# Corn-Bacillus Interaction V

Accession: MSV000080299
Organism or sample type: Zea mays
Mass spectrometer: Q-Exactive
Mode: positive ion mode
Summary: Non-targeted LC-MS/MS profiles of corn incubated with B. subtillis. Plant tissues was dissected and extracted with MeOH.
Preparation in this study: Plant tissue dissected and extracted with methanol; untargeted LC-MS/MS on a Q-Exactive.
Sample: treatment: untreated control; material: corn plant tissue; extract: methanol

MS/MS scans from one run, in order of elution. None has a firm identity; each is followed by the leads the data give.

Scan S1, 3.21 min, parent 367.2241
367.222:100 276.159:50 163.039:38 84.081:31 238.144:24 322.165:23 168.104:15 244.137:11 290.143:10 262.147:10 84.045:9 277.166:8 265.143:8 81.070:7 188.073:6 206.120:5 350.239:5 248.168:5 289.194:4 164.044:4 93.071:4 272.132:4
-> Precursor loses C2H7N to 322.165, C3H9NO2 to 276.159. Low-mass fragments fit 93.071 C7H9+, 84.081 C5H10N+, 84.045 C4H6NO+, 81.070 C6H9+. Possible markers: 84.081 (lysine or pipecolate immonium), 84.045 (glutamate or glutamine fragment).

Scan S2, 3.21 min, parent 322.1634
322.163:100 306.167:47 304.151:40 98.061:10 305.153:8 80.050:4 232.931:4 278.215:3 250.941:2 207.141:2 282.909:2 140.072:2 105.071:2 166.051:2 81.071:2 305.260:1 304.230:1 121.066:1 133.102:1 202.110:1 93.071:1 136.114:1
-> Ion formula probably C15H25NNaO5+.

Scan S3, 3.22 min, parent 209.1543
109.065:100[C7H9O+ (loss of C6H12O)] 135.081:33[C9H11O+ (loss of C4H10O)] 191.143:30[C13H19O+ (loss of H2O)] 84.960:17 109.101:15[C8H13+ (loss of C5H8O2)] 173.133:10[C13H17+ (loss of 2 H2O)] 123.081:10[C8H11O+ (loss of C5H10O)] 110.068:9 209.154:9[C13H21O2+ (precursor)] 131.086:7[C10H11+ (loss of C3H10O2)] 192.147:6 95.086:5[C7H11+ (loss of C6H10O2)] 143.997:5 107.086:5[C8H11+ (loss of C5H10O2)] 153.091:4[C9H13O2+ (loss of C4H8)] 136.086:4 192.105:4 95.049:3 102.970:3 149.096:3 93.070:3 133.102:3
-> Ion C13H21O2+, likely [M+H]+ of C13H20O2; structure open.

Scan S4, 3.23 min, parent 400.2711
90.055:100[C3H8NO2+] 331.097:26 275.201:25[C18H27O2+ (loss of C3H11NO4)] 246.174:14 177.057:11 349.113:11 232.932:11 105.071:6[C8H9+] 107.087:6[C8H11+] 121.066:6[C8H9O+] 93.071:6[C7H9+] 147.118:5[C11H15+] 206.932:5 133.103:5 83.087:5[C6H11+] 239.129:5[C13H19O4+ (loss of C8H19NO2)] 183.078:4 250.941:4 79.055:4[C6H7+] 119.087:4 276.207:4 352.422:4
-> Ion formula probably C21H38NO6+. This scan alone may not settle the call.

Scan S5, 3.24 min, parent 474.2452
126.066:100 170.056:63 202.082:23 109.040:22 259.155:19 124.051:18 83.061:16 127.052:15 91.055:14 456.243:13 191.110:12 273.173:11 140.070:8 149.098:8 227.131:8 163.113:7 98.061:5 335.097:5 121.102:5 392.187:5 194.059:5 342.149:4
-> Low-mass fragments fit 163.113 C11H15O+, 98.061 C5H8NO+, 91.055 C7H7+, 83.061 C4H7N2+.

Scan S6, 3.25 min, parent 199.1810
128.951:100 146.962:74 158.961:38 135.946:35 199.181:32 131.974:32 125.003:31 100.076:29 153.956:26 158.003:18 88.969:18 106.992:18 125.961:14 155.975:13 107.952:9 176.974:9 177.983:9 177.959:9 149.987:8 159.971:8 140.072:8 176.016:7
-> Ion formula probably C11H23N2O+. The call may need more than this one scan. Much of the strong signal is not assigned to this ion.

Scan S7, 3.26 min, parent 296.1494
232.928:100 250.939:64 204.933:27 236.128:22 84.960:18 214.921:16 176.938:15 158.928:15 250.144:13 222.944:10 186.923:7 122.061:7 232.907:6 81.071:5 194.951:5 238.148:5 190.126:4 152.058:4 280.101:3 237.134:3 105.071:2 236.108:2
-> The ion is C15H22NO5+. This scan alone may not settle the call. Much of the strong signal is not assigned to this ion.

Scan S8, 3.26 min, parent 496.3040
496.302:100[C23H47NO8P+ (precursor)] 478.292:56[C23H45NO7P+ (loss of H2O)] 402.208:37 110.072:35 156.079:27[C4H15NO3P+] 140.070:24[C7H10NO2+] 479.302:22 432.293:22 403.208:10 433.297:10 81.071:10[C6H9+] 295.154:9 301.121:9 255.116:8 178.061:8 152.058:7 119.087:7[C9H11+] 433.825:6 223.882:6 99.044:6[C5H7O2+] 84.082:5[C5H10N+] 83.061:5
-> Ion C23H47NO8P+, likely [M+H]+ of C23H46NO8P; structure open. Class: Glycerophospholipids. This scan alone may not settle the call.
